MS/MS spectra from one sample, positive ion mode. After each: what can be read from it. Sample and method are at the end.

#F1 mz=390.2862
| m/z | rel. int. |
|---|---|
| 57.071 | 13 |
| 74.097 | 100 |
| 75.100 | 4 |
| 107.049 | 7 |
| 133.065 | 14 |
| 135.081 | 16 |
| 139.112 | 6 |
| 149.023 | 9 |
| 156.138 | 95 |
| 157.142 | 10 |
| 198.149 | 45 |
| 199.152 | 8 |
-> By mass alone: 135.081 C9H11O+, 133.065 C9H9O+, 107.049 C7H7O+, 74.097 C4H12N+, 57.071 C4H9+. No formula scored well. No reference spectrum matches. tR 301 s.

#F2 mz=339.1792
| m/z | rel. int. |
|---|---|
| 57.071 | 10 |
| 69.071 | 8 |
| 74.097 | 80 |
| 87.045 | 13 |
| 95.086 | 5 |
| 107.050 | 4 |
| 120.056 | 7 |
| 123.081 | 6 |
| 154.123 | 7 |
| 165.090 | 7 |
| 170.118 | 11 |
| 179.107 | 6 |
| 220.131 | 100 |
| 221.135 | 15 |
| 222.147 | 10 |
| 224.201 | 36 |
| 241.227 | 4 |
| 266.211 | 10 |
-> Best ion formula, uncertain: C18H27O6+. This scan alone may not settle the call. tR 302 s.

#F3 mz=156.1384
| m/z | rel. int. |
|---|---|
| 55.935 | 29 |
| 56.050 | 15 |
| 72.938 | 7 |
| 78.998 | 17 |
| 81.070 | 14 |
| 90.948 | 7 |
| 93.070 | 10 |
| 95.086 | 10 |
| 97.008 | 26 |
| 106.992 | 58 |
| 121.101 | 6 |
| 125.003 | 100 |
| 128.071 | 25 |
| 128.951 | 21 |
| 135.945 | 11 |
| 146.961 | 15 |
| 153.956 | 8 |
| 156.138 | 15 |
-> The ion is C9H18NO+. Possibly formed in the source. Much of the strong signal is not assigned to this ion. tR 301 s.

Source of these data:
Source given for the study: environmental samples
Acquired on: Q Exactive HF
Preparation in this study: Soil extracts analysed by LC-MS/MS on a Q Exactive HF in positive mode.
This injection: setting: forest; material: forest soil; method: positive mode LC-MS/MS, Q Exactive HF
Project: Tuebingen Forest Soil Meta-Metabolome
Tags: Soil, Meta-Metabolome
